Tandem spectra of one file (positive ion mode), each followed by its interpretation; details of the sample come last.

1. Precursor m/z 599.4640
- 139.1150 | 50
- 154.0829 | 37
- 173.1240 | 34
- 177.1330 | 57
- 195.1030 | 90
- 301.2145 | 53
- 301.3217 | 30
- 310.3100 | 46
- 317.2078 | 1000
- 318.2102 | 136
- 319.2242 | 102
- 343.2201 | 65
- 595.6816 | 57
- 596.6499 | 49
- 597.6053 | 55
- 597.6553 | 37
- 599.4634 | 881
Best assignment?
Best ion formula, uncertain: C36H64NaO5+. RT = 567 s.
Peak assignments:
  195.1030: C11H15O3+
  301.2145: C18H30NaO2+
  317.2078: C18H30NaO3+
  319.2242: C18H32NaO3+
  599.4634: C36H64NaO5+ precursor

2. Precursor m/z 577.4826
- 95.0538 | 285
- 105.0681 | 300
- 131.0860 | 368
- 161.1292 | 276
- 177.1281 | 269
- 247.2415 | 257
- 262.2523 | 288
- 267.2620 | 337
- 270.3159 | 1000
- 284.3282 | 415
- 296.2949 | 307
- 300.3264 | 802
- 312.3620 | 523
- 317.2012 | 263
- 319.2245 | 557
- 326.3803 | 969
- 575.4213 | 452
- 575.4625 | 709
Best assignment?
Best ion formula, uncertain: C36H65O5+. This scan alone may not settle the call. Much of the strong signal is not assigned to this ion. RT = 569 s

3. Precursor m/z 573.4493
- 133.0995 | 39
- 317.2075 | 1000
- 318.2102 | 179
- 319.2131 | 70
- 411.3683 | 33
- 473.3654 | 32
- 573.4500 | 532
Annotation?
Best ion formula, uncertain: C36H61O5+. This scan alone may not settle the call. Much of the strong signal is not assigned to this ion. RT = 558 s

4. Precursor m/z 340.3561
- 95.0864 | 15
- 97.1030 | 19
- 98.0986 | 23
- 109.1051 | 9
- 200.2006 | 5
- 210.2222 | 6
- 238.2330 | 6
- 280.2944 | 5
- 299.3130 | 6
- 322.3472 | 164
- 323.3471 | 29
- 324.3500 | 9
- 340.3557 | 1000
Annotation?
Mass differences fit H2O to 322.3472. Formula candidates: C22H46NO+, score 0.92. The first would be C22H45NO as [M+H]+. If C22H46NO+: main product ions: 322.3472 C22H44N+, 95.0864 C7H11+. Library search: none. RT = 563 s

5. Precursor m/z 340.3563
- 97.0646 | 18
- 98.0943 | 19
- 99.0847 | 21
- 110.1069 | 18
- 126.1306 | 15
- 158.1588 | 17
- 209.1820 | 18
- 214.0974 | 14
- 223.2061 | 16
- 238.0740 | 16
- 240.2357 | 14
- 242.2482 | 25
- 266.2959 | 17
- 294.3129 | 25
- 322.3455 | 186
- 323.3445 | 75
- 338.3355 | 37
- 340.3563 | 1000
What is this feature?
Ion formula C22H46NO+; adduct and structure open. This scan alone may not settle the call. RT = 565 s

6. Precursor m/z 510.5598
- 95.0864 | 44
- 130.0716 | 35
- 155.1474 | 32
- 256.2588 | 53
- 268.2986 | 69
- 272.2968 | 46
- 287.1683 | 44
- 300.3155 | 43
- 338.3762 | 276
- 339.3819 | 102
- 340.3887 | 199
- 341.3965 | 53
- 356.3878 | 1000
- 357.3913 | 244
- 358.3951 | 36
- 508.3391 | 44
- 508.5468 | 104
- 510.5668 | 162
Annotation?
Best ion formula, uncertain: C34H72NO+. This scan alone may not settle the call. RT = 571 s.
Peak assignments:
  95.0864: C7H11+
  272.2968: C17H38NO+
  356.3878: C23H50NO+
  510.5668: C34H72NO+ precursor

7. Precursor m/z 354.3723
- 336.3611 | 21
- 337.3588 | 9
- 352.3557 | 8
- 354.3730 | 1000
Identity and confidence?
Best ion formula, uncertain: C23H48NO+. This scan alone may not settle the call. RT = 573 s

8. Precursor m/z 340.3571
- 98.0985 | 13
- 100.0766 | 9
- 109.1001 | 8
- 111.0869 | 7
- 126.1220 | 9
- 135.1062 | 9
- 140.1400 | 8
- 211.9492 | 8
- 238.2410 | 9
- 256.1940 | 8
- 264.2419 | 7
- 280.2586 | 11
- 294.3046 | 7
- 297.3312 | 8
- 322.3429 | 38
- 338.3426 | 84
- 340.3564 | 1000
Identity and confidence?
Best ion formula, uncertain: C22H46NO+. RT = 558 s

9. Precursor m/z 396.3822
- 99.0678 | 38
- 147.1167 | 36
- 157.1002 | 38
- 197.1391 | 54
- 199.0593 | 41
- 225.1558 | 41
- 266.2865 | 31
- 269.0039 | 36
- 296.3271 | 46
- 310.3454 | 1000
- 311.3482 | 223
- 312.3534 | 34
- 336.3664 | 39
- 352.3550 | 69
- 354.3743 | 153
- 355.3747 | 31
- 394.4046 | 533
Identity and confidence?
Best ion formula, uncertain: C25H50NO2+. This scan alone may not settle the call. RT = 581 s

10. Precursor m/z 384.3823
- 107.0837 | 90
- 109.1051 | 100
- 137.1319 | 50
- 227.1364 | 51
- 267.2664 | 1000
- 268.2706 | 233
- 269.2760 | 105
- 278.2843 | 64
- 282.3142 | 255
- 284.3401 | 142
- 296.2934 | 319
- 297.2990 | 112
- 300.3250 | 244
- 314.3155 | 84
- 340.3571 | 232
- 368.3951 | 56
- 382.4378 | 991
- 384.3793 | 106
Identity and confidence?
Best ion formula, uncertain: C24H50NO2+. This scan alone may not settle the call. RT = 558 s

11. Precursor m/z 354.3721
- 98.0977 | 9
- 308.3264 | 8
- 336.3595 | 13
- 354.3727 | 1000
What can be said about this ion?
Best ion formula, uncertain: C23H48NO+. This scan alone may not settle the call. RT = 574 s

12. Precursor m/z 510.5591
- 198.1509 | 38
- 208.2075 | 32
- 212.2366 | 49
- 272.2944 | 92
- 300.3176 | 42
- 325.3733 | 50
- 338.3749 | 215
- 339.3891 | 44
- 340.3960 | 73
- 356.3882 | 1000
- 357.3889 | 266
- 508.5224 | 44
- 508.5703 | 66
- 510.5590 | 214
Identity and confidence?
Best ion formula, uncertain: C34H72NO+. RT = 567 s.
Peak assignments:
  212.2366: C14H30N+
  272.2944: C17H38NO+
  340.3960: C23H50N+
  356.3882: C23H50NO+
  510.5590: C34H72NO+ precursor

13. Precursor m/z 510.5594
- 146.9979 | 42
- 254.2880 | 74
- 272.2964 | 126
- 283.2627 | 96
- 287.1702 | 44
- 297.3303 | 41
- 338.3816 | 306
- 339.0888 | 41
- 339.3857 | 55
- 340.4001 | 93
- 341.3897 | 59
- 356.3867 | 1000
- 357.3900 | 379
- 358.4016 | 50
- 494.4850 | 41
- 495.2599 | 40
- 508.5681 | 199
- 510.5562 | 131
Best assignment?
Best ion formula, uncertain: C34H72NO+. This scan alone may not settle the call. RT = 569 s

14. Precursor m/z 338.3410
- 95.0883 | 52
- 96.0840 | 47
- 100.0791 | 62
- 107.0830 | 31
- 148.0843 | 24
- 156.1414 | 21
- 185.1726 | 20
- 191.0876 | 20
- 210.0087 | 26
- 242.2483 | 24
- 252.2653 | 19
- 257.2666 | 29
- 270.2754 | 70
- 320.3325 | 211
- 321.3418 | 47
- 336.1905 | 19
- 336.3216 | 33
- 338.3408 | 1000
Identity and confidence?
Best ion formula, uncertain: C22H44NO+. RT = 544 s

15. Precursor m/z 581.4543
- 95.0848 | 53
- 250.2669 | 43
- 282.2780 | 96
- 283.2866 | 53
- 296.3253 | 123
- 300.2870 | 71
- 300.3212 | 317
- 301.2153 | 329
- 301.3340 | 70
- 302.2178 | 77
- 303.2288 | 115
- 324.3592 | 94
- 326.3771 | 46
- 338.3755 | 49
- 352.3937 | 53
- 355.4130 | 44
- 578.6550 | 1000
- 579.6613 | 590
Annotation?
Best ion formula, uncertain: C36H62NaO4+. Another ion of the same compound would help confirm this. Much of the strong signal is not assigned to this ion. RT = 572 s

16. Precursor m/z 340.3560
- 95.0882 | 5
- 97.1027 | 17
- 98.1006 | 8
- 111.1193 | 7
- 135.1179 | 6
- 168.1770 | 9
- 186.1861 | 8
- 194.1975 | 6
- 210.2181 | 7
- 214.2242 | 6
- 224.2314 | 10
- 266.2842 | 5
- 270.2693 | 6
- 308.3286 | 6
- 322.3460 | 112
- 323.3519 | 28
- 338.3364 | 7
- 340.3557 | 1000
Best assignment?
Mass differences fit H2O to 322.3460. Formula candidates: C22H46NO+, score 0.90. The first would be C22H45NO as [M+H]+. If C22H46NO+: fragment formulas: 322.3460 C22H44N+, 266.2842 C18H36N+, 186.1861 C11H24NO+, 135.1179 C10H15+. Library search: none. RT = 570 s

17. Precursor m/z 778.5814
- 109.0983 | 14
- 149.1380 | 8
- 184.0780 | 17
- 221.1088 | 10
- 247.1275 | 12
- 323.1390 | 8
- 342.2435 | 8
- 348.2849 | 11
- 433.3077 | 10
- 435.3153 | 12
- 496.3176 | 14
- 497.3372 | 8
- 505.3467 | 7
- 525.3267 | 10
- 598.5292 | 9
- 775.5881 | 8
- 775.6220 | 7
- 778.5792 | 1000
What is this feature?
Best ion formula, uncertain: C43H81NNaO9+. This scan alone may not settle the call. RT = 556 s

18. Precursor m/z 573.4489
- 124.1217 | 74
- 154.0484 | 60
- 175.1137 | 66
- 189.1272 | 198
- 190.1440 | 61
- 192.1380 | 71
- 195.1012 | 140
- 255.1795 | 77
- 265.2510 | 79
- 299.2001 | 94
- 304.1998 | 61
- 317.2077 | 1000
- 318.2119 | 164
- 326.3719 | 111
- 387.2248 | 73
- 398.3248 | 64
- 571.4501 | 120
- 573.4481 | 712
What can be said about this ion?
No confident formula. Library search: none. RT = 566 s

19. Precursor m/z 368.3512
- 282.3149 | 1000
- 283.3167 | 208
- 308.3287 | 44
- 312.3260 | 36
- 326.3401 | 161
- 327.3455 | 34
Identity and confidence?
Best ion formula, uncertain: C23H46NO2+. This scan alone may not settle the call. RT = 544 s.
Peak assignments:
  282.3149: C19H40N+

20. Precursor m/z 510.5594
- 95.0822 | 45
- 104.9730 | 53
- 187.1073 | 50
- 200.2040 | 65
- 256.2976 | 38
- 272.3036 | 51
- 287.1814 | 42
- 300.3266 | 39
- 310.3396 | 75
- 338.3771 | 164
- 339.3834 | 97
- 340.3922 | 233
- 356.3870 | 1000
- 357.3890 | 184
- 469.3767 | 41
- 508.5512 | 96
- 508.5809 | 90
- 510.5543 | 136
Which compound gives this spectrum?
Best ion formula, uncertain: C34H72NO+. This scan alone may not settle the call. RT = 572 s

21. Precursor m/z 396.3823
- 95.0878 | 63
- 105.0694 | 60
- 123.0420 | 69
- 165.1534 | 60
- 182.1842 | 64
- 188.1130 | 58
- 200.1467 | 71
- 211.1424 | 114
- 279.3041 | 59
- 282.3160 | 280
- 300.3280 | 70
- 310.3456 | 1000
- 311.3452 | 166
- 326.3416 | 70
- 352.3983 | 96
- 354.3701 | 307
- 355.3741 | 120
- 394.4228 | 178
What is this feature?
Best ion formula, uncertain: C25H50NO2+. RT = 579 s

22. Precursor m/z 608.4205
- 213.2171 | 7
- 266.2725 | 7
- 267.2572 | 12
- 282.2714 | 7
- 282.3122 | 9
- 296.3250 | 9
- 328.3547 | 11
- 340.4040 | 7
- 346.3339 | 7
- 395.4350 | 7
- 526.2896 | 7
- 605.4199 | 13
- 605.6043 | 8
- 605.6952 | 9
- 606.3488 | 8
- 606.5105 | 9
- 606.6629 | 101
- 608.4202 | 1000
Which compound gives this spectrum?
Best ion formula, uncertain: C36H60NNaO3P+. Another ion of the same compound would help confirm this. RT = 580 s

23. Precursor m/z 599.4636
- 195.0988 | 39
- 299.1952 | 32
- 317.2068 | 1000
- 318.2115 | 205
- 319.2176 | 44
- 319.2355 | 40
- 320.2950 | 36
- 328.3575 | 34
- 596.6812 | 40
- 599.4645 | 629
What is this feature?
Best ion formula, uncertain: C38H63O5+. This scan alone may not settle the call. Much of the strong signal is not assigned to this ion. RT = 566 s

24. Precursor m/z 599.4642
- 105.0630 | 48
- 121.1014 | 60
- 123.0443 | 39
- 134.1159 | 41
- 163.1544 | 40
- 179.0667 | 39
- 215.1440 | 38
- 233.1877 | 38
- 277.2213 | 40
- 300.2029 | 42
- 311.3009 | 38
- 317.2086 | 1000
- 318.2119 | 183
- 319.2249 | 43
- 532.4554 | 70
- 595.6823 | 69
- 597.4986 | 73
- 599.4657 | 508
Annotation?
Best ion formula, uncertain: C38H63O5+. This scan alone may not settle the call. RT = 561 s

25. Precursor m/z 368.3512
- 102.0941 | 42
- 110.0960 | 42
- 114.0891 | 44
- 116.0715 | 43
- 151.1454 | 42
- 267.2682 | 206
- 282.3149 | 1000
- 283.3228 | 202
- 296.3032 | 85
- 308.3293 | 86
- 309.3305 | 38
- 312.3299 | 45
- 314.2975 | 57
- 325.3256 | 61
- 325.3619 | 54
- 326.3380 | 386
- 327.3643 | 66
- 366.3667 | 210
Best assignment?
Best ion formula, uncertain: C23H46NO2+. This scan alone may not settle the call. RT = 545 s.
Peak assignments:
  110.0960: C7H12N+
  116.0715: C5H10NO2+
  267.2682: C18H35O+
  282.3149: C19H40N+

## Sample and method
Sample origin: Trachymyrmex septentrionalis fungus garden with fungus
Acquired on: maXis
Sample metadata: method: C18 reverse phase, ESI positive, maXis Q-TOF; material: fungus garden; extract: dichloromethane-methanol 2:1; strain: JKS1884
Project: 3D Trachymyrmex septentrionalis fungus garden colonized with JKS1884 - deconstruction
